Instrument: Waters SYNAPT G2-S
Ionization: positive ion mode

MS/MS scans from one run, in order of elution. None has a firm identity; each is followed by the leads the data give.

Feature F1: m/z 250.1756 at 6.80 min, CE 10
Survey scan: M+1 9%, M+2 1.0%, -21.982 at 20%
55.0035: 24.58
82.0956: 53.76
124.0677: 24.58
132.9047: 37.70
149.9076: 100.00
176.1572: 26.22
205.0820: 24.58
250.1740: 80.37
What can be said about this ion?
Tentative composition C13H25NNaO2+. This ion alone may not settle the call. Some main peaks are unassigned, so the spectrum may be mixed.

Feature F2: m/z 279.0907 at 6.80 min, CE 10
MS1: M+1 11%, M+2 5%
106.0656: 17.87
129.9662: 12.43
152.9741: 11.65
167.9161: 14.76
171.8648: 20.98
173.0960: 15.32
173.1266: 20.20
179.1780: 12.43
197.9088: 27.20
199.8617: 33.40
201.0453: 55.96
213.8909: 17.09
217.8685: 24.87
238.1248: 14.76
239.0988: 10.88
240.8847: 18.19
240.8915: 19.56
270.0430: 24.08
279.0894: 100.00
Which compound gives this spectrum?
Precursor loses C6H6 to 201.0453. No confident formula. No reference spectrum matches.

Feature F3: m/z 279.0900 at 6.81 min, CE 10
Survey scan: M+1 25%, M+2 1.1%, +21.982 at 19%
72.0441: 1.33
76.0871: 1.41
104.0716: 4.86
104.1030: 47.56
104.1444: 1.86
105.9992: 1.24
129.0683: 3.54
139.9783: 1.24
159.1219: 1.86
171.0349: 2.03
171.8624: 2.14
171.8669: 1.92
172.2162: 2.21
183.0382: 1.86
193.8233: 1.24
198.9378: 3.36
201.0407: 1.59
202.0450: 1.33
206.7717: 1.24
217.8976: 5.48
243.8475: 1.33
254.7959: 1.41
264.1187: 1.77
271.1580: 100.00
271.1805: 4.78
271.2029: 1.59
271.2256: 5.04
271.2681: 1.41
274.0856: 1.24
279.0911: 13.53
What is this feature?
Tentative composition C18H16OP+. This scan alone may not settle the call. Some main peaks are unassigned, so the spectrum may be mixed.

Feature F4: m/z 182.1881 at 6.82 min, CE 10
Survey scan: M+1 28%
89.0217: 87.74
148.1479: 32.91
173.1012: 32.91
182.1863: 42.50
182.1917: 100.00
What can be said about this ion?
Tentative composition C12H24N+. This scan alone may not settle the call. Some main peaks are unassigned, so the spectrum may be mixed.

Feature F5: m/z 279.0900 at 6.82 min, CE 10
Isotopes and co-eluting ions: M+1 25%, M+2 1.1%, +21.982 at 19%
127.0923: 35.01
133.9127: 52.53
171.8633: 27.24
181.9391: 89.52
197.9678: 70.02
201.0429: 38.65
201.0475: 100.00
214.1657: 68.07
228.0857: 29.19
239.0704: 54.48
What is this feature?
Composition C18H16OP+; not identified further. This scan alone may not settle the call. Some main peaks are unassigned, so the spectrum may be mixed.

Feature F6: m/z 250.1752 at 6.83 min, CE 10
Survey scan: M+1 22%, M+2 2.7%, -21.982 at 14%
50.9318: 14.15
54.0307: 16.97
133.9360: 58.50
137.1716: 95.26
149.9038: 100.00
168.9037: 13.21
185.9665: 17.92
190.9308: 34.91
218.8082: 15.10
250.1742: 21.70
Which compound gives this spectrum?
Tentative composition C13H25NNaO2+. This ion alone may not settle the call. Some main peaks are unassigned, so the spectrum may be mixed.

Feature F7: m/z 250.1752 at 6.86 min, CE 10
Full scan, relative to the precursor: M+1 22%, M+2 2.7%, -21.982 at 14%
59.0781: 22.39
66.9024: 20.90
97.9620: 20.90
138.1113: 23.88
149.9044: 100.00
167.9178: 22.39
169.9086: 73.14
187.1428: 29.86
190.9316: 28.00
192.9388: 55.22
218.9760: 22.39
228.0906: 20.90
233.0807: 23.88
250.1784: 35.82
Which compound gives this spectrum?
Tentative composition C13H25NNaO2+. This ion alone may not settle the call. Some main peaks are unassigned, so the spectrum may be mixed.

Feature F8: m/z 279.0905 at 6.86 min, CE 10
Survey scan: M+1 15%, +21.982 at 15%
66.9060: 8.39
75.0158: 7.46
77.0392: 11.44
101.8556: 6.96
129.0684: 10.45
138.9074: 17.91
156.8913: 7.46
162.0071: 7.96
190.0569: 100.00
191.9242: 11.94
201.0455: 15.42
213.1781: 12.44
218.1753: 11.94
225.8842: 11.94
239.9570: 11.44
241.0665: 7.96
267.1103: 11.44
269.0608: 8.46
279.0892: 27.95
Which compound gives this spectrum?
Precursor loses C6H6 to 201.0455. Composition C18H16OP+; not identified further. This scan alone may not settle the call. Some main peaks are unassigned, so the spectrum may be mixed.
